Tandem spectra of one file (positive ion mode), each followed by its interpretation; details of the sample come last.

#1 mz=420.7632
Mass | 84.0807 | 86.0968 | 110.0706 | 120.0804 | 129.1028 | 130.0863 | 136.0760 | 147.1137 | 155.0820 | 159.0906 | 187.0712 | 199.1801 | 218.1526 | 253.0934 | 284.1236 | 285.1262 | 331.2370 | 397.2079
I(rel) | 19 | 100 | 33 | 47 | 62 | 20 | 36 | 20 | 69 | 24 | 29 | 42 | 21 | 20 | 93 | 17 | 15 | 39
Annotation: Fragments with one fitting formula: 155.0820 C7H11N2O2+, 136.0760 C8H10NO+, 130.0863 C6H12NO2+, 129.1028 C6H13N2O+, 120.0804 C8H10N+, 86.0968 C5H12N+, 84.0807 C5H10N+. Often a marker: 136.0760 (tyrosine immonium), 120.0804 (phenylalanine immonium), 86.0968 (leucine or isoleucine immonium); isomers are possible. tR 230 s.

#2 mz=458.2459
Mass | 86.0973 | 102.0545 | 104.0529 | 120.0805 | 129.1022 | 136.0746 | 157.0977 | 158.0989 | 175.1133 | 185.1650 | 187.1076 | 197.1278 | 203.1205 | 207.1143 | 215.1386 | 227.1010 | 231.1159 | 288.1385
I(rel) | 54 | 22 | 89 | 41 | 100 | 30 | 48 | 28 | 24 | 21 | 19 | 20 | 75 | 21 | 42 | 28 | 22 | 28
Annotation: Fragments with one fitting formula: 157.0977 C7H13N2O2+, 129.1022 C6H13N2O+, 120.0805 C8H10N+, 102.0545 C4H8NO2+. Often a marker: 120.0805 (phenylalanine immonium); isomers are possible. tR 216 s.

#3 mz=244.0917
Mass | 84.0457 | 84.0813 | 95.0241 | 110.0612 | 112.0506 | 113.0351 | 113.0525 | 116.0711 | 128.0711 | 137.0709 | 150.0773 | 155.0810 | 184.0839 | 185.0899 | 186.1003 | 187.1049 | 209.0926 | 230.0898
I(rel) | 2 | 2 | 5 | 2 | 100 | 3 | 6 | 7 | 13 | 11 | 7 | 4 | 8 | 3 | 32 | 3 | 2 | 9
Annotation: Neutral losses: C5H8O4 to 112.0506. Fragments with one fitting formula: 150.0773 C6H8N5+, 137.0709 C7H9N2O+, 128.0711 C6H10NO2+, 116.0711 C5H10NO2+, 112.0506 C4H6N3O+. tR 38 s.

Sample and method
Source: Kyphosus hawaiiensis
Mass spectrometer: maXis
Preparation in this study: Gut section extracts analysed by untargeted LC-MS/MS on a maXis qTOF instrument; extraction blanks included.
Sample metadata: treatment: mixed Sargassum and Gracilaria diet; setting: farmed; material: pyloric caeca
Title: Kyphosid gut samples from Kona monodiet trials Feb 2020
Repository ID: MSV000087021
